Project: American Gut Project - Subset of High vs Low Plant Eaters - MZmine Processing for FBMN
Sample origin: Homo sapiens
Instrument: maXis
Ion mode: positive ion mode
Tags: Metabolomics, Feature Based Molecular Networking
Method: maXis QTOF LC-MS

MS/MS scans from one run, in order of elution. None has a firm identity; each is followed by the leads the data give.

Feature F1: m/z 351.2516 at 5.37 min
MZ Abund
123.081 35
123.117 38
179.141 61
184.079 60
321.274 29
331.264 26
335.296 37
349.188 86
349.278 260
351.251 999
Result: Low-mass fragments fit 123.117 C9H15+, 123.081 C8H11O+. No formula scored well. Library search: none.

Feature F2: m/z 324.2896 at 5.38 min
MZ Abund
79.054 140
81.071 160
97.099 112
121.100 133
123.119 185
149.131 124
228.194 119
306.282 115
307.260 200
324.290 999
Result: The ion is C20H38NO2+.

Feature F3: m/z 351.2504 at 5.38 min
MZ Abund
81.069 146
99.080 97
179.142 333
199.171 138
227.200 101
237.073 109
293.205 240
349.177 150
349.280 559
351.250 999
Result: The ion is C19H36NaO4+. Another ion of the same compound would help confirm this.

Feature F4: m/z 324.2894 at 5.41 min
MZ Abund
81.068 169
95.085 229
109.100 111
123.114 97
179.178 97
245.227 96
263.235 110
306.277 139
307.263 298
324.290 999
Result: Mass differences fit H2O to 306.277. Low-mass fragments fit 109.100 C8H13+, 95.085 C7H11+. No formula scored well. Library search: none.

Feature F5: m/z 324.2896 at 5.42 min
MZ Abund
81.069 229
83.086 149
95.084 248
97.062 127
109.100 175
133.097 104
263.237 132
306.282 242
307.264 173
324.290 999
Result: Tentatively the lipid NAE 18:2 (C20H37NO2, [M+H]+).

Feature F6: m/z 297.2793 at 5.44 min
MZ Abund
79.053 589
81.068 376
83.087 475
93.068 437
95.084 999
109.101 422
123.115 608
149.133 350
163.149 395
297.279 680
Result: The ion is C19H37O2+.

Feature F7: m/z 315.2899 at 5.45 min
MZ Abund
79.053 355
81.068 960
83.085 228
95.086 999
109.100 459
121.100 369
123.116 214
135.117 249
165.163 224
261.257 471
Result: C19H39O3+; most likely C19H38O3 as [M+H]+. No structure assigned. (p = 0.90).
Annotated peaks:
  m/z 79.053 C6H7+
  m/z 83.085 C6H11+
  m/z 95.086 C7H11+
  m/z 109.100 C8H13+
  m/z 121.100 C9H13+ loss of C10H26O3
  m/z 123.116 C9H15+ loss of C10H24O3
  m/z 165.163 C12H21+ loss of C7H18O3
  m/z 261.257 C19H33+ loss of 3 H2O

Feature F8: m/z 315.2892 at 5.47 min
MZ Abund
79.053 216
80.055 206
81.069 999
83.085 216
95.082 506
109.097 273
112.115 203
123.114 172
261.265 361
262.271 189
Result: The ion is C19H39O3+. Some main peaks are unassigned, so the spectrum may be mixed.

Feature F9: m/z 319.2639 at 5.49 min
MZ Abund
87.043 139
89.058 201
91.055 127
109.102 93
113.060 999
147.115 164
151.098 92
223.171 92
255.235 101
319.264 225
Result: Best ion formula, uncertain: C21H35O2+. (p = 0.68).
Ranked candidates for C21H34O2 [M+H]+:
  3alpha-hydroxy-5alpha-pregnan-20-one, CC(=O)C1CCC2C3CCC4CC(O)CCC4(C)C3CCC12C 25%
  5alpha-pregnan-20beta-ol-3-one, CC(O)C1CCC2C3CCC4CC(=O)CCC4(C)C3CCC12C 4%
  CC(=O)OC1CCC2C3CCC4CCCCC4(C)C3CCC12C 4%
  not listed 67%
Annotated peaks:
  m/z 87.043 C4H7O2+
  m/z 113.060 C6H9O2+
  m/z 319.264 C21H35O2+ (precursor)

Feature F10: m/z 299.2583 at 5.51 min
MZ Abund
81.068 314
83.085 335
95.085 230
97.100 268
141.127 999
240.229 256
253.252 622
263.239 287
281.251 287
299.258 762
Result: C18H35O3+; most likely C18H34O3 as [M+H]+. No structure assigned. (p = 0.87).
Ranked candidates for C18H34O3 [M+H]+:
  10-Oxooctadecanoic acid, CCCCCCCCC(=O)CCCCCCCCC(=O)O 26%
  FA 18:1+1O, CCCCCCCCC1OC1CCCCCCCC(=O)O 5%
  not listed 69%
Annotated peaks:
  m/z 83.085 C6H11+
  m/z 95.085 C7H11+
  m/z 97.100 C7H13+
  m/z 141.127 C9H17O+ loss of C9H18O2
  m/z 253.252 C17H33O+ loss of CH2O2
  m/z 299.258 C18H35O3+ (precursor)

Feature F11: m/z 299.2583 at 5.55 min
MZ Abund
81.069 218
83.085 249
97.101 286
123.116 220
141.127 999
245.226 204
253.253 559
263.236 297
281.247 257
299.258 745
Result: C18H35O3+; most likely C18H34O3 as [M+H]+. No structure assigned. (p = 0.88).
Ranked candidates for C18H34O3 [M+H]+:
  10-Oxooctadecanoic acid, CCCCCCCCC(=O)CCCCCCCCC(=O)O 26%
  FA 18:1+1O, CCCCCCCCC1OC1CCCCCCCC(=O)O 5%
  not listed 69%
Annotated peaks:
  m/z 81.069 C6H9+
  m/z 83.085 C6H11+
  m/z 97.101 C7H13+
  m/z 123.116 C9H15+ loss of C9H20O3
  m/z 141.127 C9H17O+ loss of C9H18O2
  m/z 245.226 C18H29+ loss of 3 H2O
  m/z 263.236 C18H31O+ loss of 2 H2O
  m/z 281.247 C18H33O2+ loss of H2O
  m/z 299.258 C18H35O3+ (precursor)

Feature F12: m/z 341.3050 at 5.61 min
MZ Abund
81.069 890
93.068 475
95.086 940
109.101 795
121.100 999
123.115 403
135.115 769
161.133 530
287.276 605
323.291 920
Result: C21H41O3+; most likely C21H40O3 as [M+H]+. No structure assigned.

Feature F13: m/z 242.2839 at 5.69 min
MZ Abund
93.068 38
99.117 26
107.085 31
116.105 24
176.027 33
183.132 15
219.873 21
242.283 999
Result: The ion is C16H36N+.

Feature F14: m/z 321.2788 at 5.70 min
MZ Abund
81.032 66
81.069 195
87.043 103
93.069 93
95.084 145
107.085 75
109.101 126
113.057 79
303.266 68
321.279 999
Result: Mass differences fit H2O to 303.266. Candidate ion formulas, none certain: C21H37O2+ 0.92. The first would be C21H36O2 as [M+H]+. If C21H37O2+: fragments: 303.266 C21H35O+, 109.101 C8H13+, 107.085 C8H11+, 95.084 C7H11+, 93.069 C7H9+, 87.043 C4H7O2+, 81.069 C6H9+, 81.032 C5H5O+. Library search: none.

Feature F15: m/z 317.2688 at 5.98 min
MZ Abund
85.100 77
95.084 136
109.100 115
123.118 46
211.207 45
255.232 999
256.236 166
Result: [M+H]+ of C18H36O4; a weak lead is 2-(2-hydroxyethoxy)ethyl tetradecanoate, CCCCCCCCCCCCCC(=O)OCCOCCO or something close to it. A better scan would help confirm this. (p = 0.63).
Ranked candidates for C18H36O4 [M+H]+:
  2-(2-hydroxyethoxy)ethyl tetradecanoate, CCCCCCCCCCCCCC(=O)OCCOCCO 63%
  not listed 37%
Annotated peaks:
  m/z 85.100 C6H13+
  m/z 95.084 C7H11+
  m/z 109.100 C8H13+
  m/z 255.232 C16H31O2+ loss of C2H6O2
